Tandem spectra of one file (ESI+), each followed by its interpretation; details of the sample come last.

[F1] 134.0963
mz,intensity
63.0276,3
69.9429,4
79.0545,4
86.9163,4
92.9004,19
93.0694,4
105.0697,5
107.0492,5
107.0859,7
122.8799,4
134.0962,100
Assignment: Composition C9H12N+; not identified further. Observed at 6.2 min.

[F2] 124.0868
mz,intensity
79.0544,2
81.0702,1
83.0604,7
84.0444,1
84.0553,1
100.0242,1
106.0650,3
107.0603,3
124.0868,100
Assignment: Composition C6H10N3+; not identified further. A better scan would help confirm this. (p = 0.98). Observed at 6.0 min.
Peaks:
- 83.0604: C4H7N2+ (C2H3N lost)
- 84.0553: C3H6N3+ (C3H4 lost)
- 107.0603: C6H7N2+ (NH3 lost)
- 124.0868: precursor

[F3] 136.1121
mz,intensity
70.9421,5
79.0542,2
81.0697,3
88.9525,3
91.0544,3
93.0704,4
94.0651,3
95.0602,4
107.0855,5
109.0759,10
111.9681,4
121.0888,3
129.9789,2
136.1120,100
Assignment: Composition C9H14N+; not identified further. Observed at 7.0 min.

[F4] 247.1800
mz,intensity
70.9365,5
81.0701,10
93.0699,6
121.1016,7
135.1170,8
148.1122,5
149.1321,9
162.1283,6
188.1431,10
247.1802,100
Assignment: Best ion formula, uncertain: C15H23N2O+. (p = 0.71). Observed at 7.0 min.
Peaks:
- 81.0701: C6H9+
- 93.0699: C7H9+
- 121.1016: C9H13+
- 135.1170: C10H15+
- 148.1122: C10H14N+ (C5H9NO lost)
- 149.1321: C11H17+ (C4H6N2O lost)
- 162.1283: C11H16N+ (C4H7NO lost)
- 188.1431: C13H18N+ (C2H5NO lost)
- 247.1802: precursor

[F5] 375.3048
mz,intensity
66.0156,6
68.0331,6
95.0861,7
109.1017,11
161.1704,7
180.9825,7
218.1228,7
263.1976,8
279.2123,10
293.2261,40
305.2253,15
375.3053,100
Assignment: Best ion formula, uncertain: C28H39+. This ion alone may not settle the call. (p = 0.62). Observed at 6.1 min.
Peaks:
- 95.0861: C7H11+
- 109.1017: C8H13+
- 293.2261: C22H29+ (C6H10 lost)
- 305.2253: C23H29+ (C5H10 lost)
- 375.3053: precursor

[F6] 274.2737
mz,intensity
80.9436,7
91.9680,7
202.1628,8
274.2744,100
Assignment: Best ion formula, uncertain: C16H36NO2+. Observed at 7.4 min.

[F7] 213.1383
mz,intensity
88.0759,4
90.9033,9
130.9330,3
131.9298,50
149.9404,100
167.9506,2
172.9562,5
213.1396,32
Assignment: Reads as inorganic or metal-containing ion. (p = 0.80). Observed at 9.0 min.

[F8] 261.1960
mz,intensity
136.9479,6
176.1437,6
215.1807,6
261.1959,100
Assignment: Best ion formula, uncertain: C16H25N2O+. Observed at 7.7 min.

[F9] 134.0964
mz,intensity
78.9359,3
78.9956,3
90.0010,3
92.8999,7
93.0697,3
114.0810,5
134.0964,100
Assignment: Best ion formula, uncertain: C9H12N+. Observed at 7.6 min.

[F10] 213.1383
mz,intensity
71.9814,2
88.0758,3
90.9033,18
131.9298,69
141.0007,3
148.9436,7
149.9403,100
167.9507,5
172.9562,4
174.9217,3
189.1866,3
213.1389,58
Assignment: Reads as inorganic or metal-containing ion. (p = 0.80). Observed at 7.7 min.

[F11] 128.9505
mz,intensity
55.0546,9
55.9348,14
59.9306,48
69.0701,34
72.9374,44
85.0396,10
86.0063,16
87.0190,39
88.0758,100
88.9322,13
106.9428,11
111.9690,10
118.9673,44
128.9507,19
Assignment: Unassigned. Observed at 9.1 min.

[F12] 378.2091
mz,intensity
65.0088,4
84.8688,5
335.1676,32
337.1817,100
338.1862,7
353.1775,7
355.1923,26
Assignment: Formula candidates: C21H32NO3S+ 0.29. Observed at 7.0 min.

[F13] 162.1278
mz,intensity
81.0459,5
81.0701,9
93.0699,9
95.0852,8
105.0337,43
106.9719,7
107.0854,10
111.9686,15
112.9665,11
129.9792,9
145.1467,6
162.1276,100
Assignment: Best ion formula, uncertain: C11H16N+. This ion alone may not settle the call. Observed at 6.7 min.

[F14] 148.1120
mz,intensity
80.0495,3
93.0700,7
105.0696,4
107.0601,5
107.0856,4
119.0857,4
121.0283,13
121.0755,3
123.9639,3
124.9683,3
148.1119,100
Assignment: Best ion formula, uncertain: C10H14N+. Observed at 7.7 min.

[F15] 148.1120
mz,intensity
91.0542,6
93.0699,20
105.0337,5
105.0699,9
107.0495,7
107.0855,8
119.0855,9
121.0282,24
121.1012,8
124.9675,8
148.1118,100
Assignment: Composition C10H14N+; not identified further. (p = 0.99). Observed at 5.9 min.
Peaks:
- 91.0542: C7H7+ (C3H7N lost)
- 93.0699: C7H9+ (C3H5N lost)
- 105.0699: C8H9+ (C2H5N lost)
- 107.0855: C8H11+ (C2H3N lost)
- 119.0855: C9H11+ (CH3N lost)
- 121.1012: C9H13+ (HCN lost)
- 148.1118: precursor

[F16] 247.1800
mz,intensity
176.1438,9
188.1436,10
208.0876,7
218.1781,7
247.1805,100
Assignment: Likely formula C15H22N2O ([M+H]+, ion C15H23N2O+). (p = 0.88). Observed at 6.7 min.
Peaks:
- 176.1438: C12H18N+ (C3H5NO lost)
- 188.1436: C13H18N+ (C2H5NO lost)
- 218.1781: C14H22N2+•
- 247.1805: precursor

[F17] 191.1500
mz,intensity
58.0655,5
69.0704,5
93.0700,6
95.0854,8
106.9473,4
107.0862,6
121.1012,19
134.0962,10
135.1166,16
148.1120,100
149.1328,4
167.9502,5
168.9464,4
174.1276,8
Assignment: Fragments with one fitting formula: 95.0854 C7H11+. Observed at 6.2 min.

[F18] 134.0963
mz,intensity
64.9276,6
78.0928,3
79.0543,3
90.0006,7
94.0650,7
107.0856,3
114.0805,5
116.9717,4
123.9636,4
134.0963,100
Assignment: Likely formula C9H11N ([M+H]+, ion C9H12N+). Observed at 8.6 min.

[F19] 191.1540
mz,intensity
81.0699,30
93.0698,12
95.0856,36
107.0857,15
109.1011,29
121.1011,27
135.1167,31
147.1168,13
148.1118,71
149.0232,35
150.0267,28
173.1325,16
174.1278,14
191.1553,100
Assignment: Likely formula C12H18N2 ([M+H]+, ion C12H19N2+). (p = 0.89). Observed at 6.7 min.
Peaks:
- 81.0699: C6H9+
- 93.0698: C7H9+ (C5H10N2 lost)
- 95.0856: C7H11+ (C5H8N2 lost)
- 107.0857: C8H11+ (C4H8N2 lost)
- 109.1011: C8H13+ (C4H6N2 lost)
- 121.1011: C9H13+ (C3H6N2 lost)
- 135.1167: C10H15+ (C2H4N2 lost)
- 147.1168: C11H15+ (CH4N2 lost)
- 148.1118: C10H14N+ (C2H5N lost)
- 174.1278: C12H16N+ (NH3 lost)
- 191.1553: precursor

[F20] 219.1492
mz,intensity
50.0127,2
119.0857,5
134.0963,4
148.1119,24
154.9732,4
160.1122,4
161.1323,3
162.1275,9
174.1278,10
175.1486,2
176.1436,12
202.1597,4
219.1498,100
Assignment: Likely formula C13H18N2O ([M+H]+, ion C13H19N2O+). (p = 0.83). Observed at 7.1 min.
Peaks:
- 119.0857: C9H11+
- 134.0963: C9H12N+ (C4H7NO lost)
- 148.1119: C10H14N+ (C3H5NO lost)
- 160.1122: C11H14N+ (C2H5NO lost)
- 161.1323: C12H17+ (CH2N2O lost)
- 162.1275: C11H16N+ (C2H3NO lost)
- 174.1278: C12H16N+ (CH3NO lost)
- 176.1436: C12H18N+ (HNCO lost)
- 219.1498: precursor

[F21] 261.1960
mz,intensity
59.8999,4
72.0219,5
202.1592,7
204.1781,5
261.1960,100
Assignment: Best ion formula, uncertain: C16H25N2O+. Observed at 7.2 min.

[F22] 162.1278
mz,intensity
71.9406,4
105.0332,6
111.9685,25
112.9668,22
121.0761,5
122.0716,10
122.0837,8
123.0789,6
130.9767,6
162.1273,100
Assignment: Best ion formula, uncertain: C11H16N+. May be an in-source fragment. Observed at 8.5 min.

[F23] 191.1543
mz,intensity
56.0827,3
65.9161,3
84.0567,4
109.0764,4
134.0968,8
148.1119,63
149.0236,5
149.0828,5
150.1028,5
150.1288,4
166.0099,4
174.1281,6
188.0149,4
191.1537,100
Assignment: Likely formula C12H18N2 ([M+H]+, ion C12H19N2+). A better scan would help confirm this. (p = 0.77). Observed at 9.0 min.
Peaks:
- 109.0764: C6H9N2+ (C6H10 lost)
- 134.0968: C9H12N+ (C3H7N lost)
- 148.1119: C10H14N+ (C2H5N lost)
- 174.1281: C12H16N+ (NH3 lost)
- 191.1537: precursor

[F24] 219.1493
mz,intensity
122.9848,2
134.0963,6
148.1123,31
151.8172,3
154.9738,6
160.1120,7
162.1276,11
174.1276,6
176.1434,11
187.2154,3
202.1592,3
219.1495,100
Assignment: Likely formula C13H18N2O ([M+H]+, ion C13H19N2O+). (p = 0.84). Observed at 6.7 min.
Peaks:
- 134.0963: C9H12N+ (C4H7NO lost)
- 148.1123: C10H14N+ (C3H5NO lost)
- 160.1120: C11H14N+ (C2H5NO lost)
- 162.1276: C11H16N+ (C2H3NO lost)
- 174.1276: C12H16N+ (CH3NO lost)
- 176.1434: C12H18N+ (HNCO lost)
- 219.1495: precursor

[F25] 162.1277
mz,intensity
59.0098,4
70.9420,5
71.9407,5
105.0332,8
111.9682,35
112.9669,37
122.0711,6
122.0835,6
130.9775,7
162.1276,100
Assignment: Best ion formula, uncertain: C11H16N+. This ion alone may not settle the call. Observed at 7.8 min.

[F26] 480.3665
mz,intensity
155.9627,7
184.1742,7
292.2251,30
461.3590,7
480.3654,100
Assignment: Composition C26H51NNaO5+; not identified further. A better scan would help confirm this. (p = 0.91). Observed at 7.4 min.
Peaks:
- 292.2251: C16H31NNaO2+
- 480.3654: precursor

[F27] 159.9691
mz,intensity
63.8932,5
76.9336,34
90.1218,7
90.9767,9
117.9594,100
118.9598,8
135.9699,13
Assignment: Reads as inorganic or metal-containing ion. (p = 0.80). Observed at 7.3 min.

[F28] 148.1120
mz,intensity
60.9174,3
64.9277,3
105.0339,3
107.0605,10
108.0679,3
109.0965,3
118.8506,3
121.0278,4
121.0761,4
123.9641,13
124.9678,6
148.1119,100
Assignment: Best ion formula, uncertain: C10H14N+. May be an in-source fragment. Observed at 8.4 min.

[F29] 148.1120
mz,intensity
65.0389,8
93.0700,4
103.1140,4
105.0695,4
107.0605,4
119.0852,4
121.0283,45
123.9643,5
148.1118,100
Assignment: Best ion formula, uncertain: C10H14N+. Observed at 6.8 min.

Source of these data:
Source: Rattus norvegicus
Instrument: Q Exactive
Run details: extract: 50% MeOH; material: cecum; method: C18 reverse phase, positive mode, Q Exactive; setting: site MI
Dataset: CMI - SEED - Cecum Metabolomics
